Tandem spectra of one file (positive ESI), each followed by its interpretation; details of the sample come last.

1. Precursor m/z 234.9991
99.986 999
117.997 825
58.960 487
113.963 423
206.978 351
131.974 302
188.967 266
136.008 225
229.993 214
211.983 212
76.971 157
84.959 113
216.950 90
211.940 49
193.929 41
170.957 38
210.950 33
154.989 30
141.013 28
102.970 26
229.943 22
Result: Likely inorganic or metal-containing ion. Retention 0.8 min.

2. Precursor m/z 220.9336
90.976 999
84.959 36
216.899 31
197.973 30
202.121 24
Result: Likely inorganic or metal-containing ion. This scan alone may not settle the call. Retention 0.8 min.

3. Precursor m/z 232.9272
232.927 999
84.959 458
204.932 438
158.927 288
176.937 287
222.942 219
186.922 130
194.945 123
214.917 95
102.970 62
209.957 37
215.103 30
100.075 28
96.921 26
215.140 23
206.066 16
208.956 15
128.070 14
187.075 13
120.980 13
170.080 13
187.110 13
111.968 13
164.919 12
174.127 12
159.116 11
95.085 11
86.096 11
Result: Likely inorganic or metal-containing ion. Retention 0.9 min.

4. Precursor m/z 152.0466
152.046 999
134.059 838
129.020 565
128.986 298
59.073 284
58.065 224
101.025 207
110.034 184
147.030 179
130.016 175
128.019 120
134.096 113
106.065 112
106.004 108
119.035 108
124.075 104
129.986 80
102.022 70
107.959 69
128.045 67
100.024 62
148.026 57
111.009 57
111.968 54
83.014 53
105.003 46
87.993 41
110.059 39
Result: By mass alone: 110.034 C4H4N3O+, 58.065 C3H8N+. Retention 0.9 min.

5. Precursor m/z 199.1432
199.143 999 precursor
168.101 596 C9H14NO2+
182.117 237 C10H16NO2+
86.060 216 C4H8NO+
146.961 174
128.950 168
140.070 167 C7H10NO2+
72.080 154 C4H10N+
148.976 151
74.096 116 C4H12N+
142.086 101 C7H12NO2+
125.002 83
84.959 81
85.076 79 C4H9N2+
176.982 79
100.075 71 C5H10NO+
176.958 62
128.070 53 C6H10NO2+
130.966 52
86.079 51
139.075 48 C8H11O2+
115.094 47
114.091 47 C6H12NO+
135.945 46
153.955 46
158.961 46
70.065 44 C4H8N+
124.075 44 C7H10NO+
Result: C10H19N2O2+; most likely C10H18N2O2 as [M+H]+. No structure assigned. Retention 0.9 min.

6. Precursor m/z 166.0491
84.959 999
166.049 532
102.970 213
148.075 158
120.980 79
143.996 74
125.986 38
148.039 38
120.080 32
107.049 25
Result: Likely calcium adduct ion: CaC2H12N3O3+. Retention 1.0 min.

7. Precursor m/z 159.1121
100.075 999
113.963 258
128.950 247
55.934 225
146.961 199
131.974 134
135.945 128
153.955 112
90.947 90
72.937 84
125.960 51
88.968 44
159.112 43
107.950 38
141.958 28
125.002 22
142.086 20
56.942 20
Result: C7H15N2O2+; most likely C7H14N2O2 as [M+H]+. No structure assigned. Much of the strong signal is not assigned to this ion. Retention 1.0 min.

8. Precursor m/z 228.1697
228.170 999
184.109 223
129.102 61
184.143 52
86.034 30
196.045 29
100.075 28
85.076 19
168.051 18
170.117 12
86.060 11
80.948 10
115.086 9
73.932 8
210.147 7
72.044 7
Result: Best ion formula, uncertain: C11H22N3O2+. This ion alone may not settle the call. Retention 1.1 min.

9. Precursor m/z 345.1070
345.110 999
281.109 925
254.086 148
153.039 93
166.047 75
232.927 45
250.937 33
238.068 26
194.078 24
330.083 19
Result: Candidate ion formulas, none certain: C18H21N2OS2+ 0.32. Retention 1.1 min.

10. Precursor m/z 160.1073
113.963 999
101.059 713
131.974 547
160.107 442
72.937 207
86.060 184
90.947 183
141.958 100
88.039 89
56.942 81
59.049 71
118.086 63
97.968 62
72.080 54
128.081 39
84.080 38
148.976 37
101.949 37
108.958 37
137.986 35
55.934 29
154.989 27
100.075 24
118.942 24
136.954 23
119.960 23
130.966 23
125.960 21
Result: Likely inorganic or metal-containing ion. Retention 1.1 min.

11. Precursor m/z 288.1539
288.154 999 precursor
143.044 769 C5H7N2O3+
229.081 280 C9H13N2O5+
87.044 262 C4H7O2+
172.059 172 C7H10NO4+
226.892 121
90.976 113
237.907 91
264.871 85
282.882 76
208.882 60
254.887 57
112.039 40 C5H6NO2+
84.959 39
220.933 38
236.876 34
60.081 31
161.055 30
55.018 29
211.070 25
265.901 24
255.917 24
58.029 23
106.086 22
58.065 21
Result: Best ion formula, uncertain: C12H22N3O5+. This ion alone may not settle the call. Retention 1.2 min.

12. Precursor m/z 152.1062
134.096 999 C9H12N+
152.106 597 precursor
124.075 457 C7H10NO+
129.020 250
106.065 178 C7H8N+
59.073 136
58.065 94 C3H8N+
130.016 93
134.060 83
101.025 81
147.030 56
128.019 46
102.021 40
110.059 36
106.003 35
119.035 35
83.014 32
111.968 31
111.009 30
87.993 28
100.024 26
136.075 22
135.100 21
107.959 20
Result: C9H14NO+; most likely C9H13NO as [M+H]+. No structure assigned. Retention 1.2 min.

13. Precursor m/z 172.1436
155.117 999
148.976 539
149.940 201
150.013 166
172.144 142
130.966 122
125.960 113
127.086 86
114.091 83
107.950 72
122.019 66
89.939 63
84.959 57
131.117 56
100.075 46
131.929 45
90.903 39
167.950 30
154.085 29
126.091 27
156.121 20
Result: Ion formula C8H18N3O+; adduct and structure open. Retention 1.4 min.

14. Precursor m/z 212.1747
212.175 999 precursor
85.076 113 C4H9N2+
184.118 93
128.106 93 C7H14NO+
169.095 30
194.116 28
86.060 24 C4H8NO+
194.080 23
72.080 23 C4H10N+
152.070 19
138.054 17
166.085 16
58.065 16 C3H8N+
70.065 15 C4H8N+
177.090 14
154.085 12
88.968 12
84.959 11
168.010 11
149.096 9
195.100 9
194.153 9
182.117 8
99.091 8 C5H11N2+
166.122 8 C10H16NO+
162.054 8
82.945 8
110.060 7 C6H8NO+
Result: Best ion formula, uncertain: C11H22N3O+. This ion alone may not settle the call. Retention 1.4 min.

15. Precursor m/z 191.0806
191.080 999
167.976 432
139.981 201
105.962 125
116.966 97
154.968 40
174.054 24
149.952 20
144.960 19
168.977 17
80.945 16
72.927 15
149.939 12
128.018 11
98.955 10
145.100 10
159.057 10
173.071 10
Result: Likely inorganic or metal-containing ion. Retention 1.4 min.

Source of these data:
Source given for the study: environmental samples
Preparation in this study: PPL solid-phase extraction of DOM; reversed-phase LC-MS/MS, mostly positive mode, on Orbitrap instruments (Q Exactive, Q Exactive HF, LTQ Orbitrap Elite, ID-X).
Extract: PPL solid-phase extraction
Method: laboratory 30
Material: algae extract
Project: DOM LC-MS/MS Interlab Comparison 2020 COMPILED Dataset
